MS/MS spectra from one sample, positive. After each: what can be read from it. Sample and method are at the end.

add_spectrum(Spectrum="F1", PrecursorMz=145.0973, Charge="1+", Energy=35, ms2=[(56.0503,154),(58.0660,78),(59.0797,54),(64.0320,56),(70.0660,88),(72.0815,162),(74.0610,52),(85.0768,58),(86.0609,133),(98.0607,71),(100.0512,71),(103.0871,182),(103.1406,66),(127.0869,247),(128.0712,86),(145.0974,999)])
Ion C6H13N2O2+, likely [M+H]+ of C6H12N2O2; structure open. Estimated probability 0.79. Observed at 36 s.
Structure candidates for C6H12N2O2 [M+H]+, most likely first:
- N-(3-aminopropyl)-2-oxopropanamide, CC(=O)C(=O)NCCCN: 16%
- not listed: 84%
Assigned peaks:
- 56.0503: C3H6N+ (C3H7NO2 lost)
- 58.0660: C3H8N+ (C3H5NO2 lost)
- 64.0320: C5H4+•
- 70.0660: C4H8N+ (C2H5NO2 lost)
- 72.0815: C4H10N+ (C2H3NO2 lost)
- 74.0610: C3H8NO+ (C3H5NO lost)
- 85.0768: C4H9N2+ (C2H4O2 lost)
- 86.0609: C4H8NO+ (C2H5NO lost)
- 98.0607: C5H8NO+ (CH5NO lost)
- 103.0871: C4H11N2O+ (C2H2O lost)
- 127.0869: C6H11N2O+ (H2O lost)
- 128.0712: C6H10NO2+ (NH3 lost)
- 145.0974: C6H13N2O2+ (precursor)

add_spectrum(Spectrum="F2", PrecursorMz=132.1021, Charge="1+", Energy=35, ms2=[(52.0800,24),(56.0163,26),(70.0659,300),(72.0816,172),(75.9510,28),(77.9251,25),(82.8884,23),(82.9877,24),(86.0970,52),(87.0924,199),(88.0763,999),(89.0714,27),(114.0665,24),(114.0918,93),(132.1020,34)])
Ion C6H14NO2+, likely [M+H]+ of C6H13NO2; structure open. Estimated probability 0.84. Observed at 34 s.
Structure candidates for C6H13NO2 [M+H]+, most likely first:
- 4-(2-Hydroxyethyl)morpholine, OCCN1CCOCC1: 17%
- not listed: 83%
Assigned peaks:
- 70.0659: C4H8N+ (C2H6O2 lost)
- 72.0816: C4H10N+ (C2H4O2 lost)
- 86.0970: C5H12N+ (CH2O2 lost)
- 88.0763: C4H10NO+ (C2H4O lost)
- 114.0918: C6H12NO+ (H2O lost)
- 132.1020: C6H14NO2+ (precursor)

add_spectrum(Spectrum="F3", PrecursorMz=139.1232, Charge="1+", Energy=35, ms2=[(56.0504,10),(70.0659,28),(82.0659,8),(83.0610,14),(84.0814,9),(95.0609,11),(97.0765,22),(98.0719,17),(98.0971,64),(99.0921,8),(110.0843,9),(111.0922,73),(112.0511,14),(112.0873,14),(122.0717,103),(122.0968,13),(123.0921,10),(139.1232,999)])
Tentative composition C8H15N2+. Estimated probability 0.84. Observed at 34 s.
Assigned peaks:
- 56.0504: C3H6N+ (C5H9N lost)
- 70.0659: C4H8N+ (C4H7N lost)
- 82.0659: C5H8N+ (C3H7N lost)
- 83.0610: C4H7N2+ (C4H8 lost)
- 84.0814: C5H10N+ (C3H5N lost)
- 95.0609: C5H7N2+ (C3H8 lost)
- 97.0765: C5H9N2+ (C3H6 lost)
- 98.0971: C6H12N+ (C2H3N lost)
- 99.0921: C5H11N2+ (C3H4 lost)
- 111.0922: C6H11N2+ (C2H4 lost)
- 122.0968: C8H12N+ (NH3 lost)
- 123.0921: C7H11N2+ (CH4 lost)
- 139.1232: C8H15N2+ (precursor)

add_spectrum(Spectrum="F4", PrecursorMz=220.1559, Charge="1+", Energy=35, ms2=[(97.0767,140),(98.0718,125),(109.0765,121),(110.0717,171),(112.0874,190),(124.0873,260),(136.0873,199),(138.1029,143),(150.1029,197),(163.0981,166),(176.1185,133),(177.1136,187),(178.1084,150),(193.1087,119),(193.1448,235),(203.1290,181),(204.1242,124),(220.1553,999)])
Tentative composition C11H18N5+. Estimated probability 0.58. The spectrum may be mixed. Observed at 35 s.
Assigned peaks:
- 97.0767: C5H9N2+ (C6H9N3 lost)
- 98.0718: C4H8N3+ (C7H10N2 lost)
- 109.0765: C6H9N2+ (C5H9N3 lost)
- 110.0717: C5H8N3+ (C6H10N2 lost)
- 112.0874: C5H10N3+ (C6H8N2 lost)
- 124.0873: C6H10N3+ (C5H8N2 lost)
- 136.0873: C7H10N3+ (C4H8N2 lost)
- 138.1029: C7H12N3+ (C4H6N2 lost)
- 150.1029: C8H12N3+ (C3H6N2 lost)
- 163.0981: C8H11N4+ (C3H7N lost)
- 176.1185: C10H14N3+ (CH4N2 lost)
- 193.1448: C10H17N4+ (HCN lost)
- 203.1290: C11H15N4+ (NH3 lost)
- 204.1242: C10H14N5+ (CH4 lost)
- 220.1553: C11H18N5+ (precursor)

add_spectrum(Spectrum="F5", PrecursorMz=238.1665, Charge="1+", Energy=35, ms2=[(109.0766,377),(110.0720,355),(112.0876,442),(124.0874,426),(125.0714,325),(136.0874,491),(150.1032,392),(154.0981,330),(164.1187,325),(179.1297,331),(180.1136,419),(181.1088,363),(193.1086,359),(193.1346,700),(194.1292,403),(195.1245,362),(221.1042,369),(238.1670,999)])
Tentative composition C11H20N5O+. This ion alone may not settle the call. Estimated probability 0.81. The spectrum may be mixed. Observed at 36 s.
Assigned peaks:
- 109.0766: C6H9N2+ (C5H11N3O lost)
- 110.0720: C5H8N3+ (C6H12N2O lost)
- 112.0876: C5H10N3+ (C6H10N2O lost)
- 124.0874: C6H10N3+ (C5H10N2O lost)
- 125.0714: C6H9N2O+ (C5H11N3 lost)
- 136.0874: C7H10N3+ (C4H10N2O lost)
- 150.1032: C8H12N3+ (C3H8N2O lost)
- 154.0981: C7H12N3O+ (C4H8N2 lost)
- 164.1187: C9H14N3+ (C2H6N2O lost)
- 179.1297: C9H15N4+ (C2H5NO lost)
- 180.1136: C9H14N3O+ (C2H6N2 lost)
- 181.1088: C8H13N4O+ (C3H7N lost)
- 193.1086: C9H13N4O+ (C2H7N lost)
- 194.1292: C10H16N3O+ (CH4N2 lost)
- 195.1245: C9H15N4O+ (C2H5N lost)
- 238.1670: C11H20N5O+ (precursor)

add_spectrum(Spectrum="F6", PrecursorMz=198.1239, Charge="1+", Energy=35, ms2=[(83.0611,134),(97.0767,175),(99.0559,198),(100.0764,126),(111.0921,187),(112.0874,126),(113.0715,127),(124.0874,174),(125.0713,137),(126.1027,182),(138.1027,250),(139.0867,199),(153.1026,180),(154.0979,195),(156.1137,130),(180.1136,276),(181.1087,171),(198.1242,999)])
Ion C9H16N3O2+, likely [M+H]+ of C9H15N3O2; structure open. Estimated probability 0.84. The spectrum may be mixed. Observed at 35 s.
Assigned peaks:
- 83.0611: C4H7N2+ (C5H9NO2 lost)
- 97.0767: C5H9N2+ (C4H7NO2 lost)
- 99.0559: C4H7N2O+ (C5H9NO lost)
- 100.0764: C5H10NO+ (C4H6N2O lost)
- 111.0921: C6H11N2+ (C3H5NO2 lost)
- 112.0874: C5H10N3+ (C4H6O2 lost)
- 113.0715: C5H9N2O+ (C4H7NO lost)
- 124.0874: C6H10N3+ (C3H6O2 lost)
- 125.0713: C6H9N2O+ (C3H7NO lost)
- 126.1027: C6H12N3+ (C3H4O2 lost)
- 138.1027: C7H12N3+ (C2H4O2 lost)
- 139.0867: C7H11N2O+ (C2H5NO lost)
- 153.1026: C8H13N2O+ (CH3NO lost)
- 154.0979: C7H12N3O+ (C2H4O lost)
- 156.1137: C7H14N3O+ (C2H2O lost)
- 180.1136: C9H14N3O+ (H2O lost)
- 198.1242: C9H16N3O2+ (precursor)

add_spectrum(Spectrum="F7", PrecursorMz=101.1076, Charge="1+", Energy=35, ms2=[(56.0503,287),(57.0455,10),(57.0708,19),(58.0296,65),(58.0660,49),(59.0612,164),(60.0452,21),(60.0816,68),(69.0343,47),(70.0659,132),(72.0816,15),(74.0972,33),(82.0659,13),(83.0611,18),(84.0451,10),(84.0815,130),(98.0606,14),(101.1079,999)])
Ion C5H13N2+, likely [M+H]+ of C5H12N2; structure open. Estimated probability 0.86. Observed at 33 s.
Assigned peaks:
- 56.0503: C3H6N+ (C2H7N lost)
- 57.0708: C4H9+ (CH4N2 lost)
- 58.0660: C3H8N+ (C2H5N lost)
- 59.0612: C2H7N2+ (C3H6 lost)
- 60.0816: C3H10N+ (C2H3N lost)
- 70.0659: C4H8N+ (CH5N lost)
- 72.0816: C4H10N+ (CH3N lost)
- 74.0972: C4H12N+ (HCN lost)
- 84.0815: C5H10N+ (NH3 lost)
- 101.1079: C5H13N2+ (precursor)

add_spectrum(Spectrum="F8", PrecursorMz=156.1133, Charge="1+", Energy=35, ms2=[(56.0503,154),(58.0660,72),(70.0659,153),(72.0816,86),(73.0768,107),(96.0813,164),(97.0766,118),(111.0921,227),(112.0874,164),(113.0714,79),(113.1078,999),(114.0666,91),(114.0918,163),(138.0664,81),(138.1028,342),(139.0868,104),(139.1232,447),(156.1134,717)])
Ion C7H14N3O+, likely [M+H]+ of C7H13N3O; structure open. Estimated probability 0.84. The spectrum may be mixed. Observed at 34 s.
Assigned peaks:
- 56.0503: C3H6N+ (C4H8N2O lost)
- 58.0660: C3H8N+ (C4H6N2O lost)
- 70.0659: C4H8N+ (C3H6N2O lost)
- 72.0816: C4H10N+ (C3H4N2O lost)
- 73.0768: C3H9N2+ (C4H5NO lost)
- 96.0813: C6H10N+ (CH4N2O lost)
- 97.0766: C5H9N2+ (C2H5NO lost)
- 111.0921: C6H11N2+ (CH3NO lost)
- 112.0874: C5H10N3+ (C2H4O lost)
- 113.0714: C5H9N2O+ (C2H5N lost)
- 113.1078: C6H13N2+ (HNCO lost)
- 114.0666: C4H8N3O+ (C3H6 lost)
- 114.0918: C6H12NO+ (CH2N2 lost)
- 138.1028: C7H12N3+ (H2O lost)
- 139.0868: C7H11N2O+ (NH3 lost)
- 156.1134: C7H14N3O+ (precursor)

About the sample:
Species: Bacteroides thetaiotaomicron
Instrument: Thermo Q-Exactive HF
Run details: material: microbial cells; time: 24 h; treatment: 13C-labelled inulin tracer; method: HILIC-HRMS; strain: ATCC 29148
Study: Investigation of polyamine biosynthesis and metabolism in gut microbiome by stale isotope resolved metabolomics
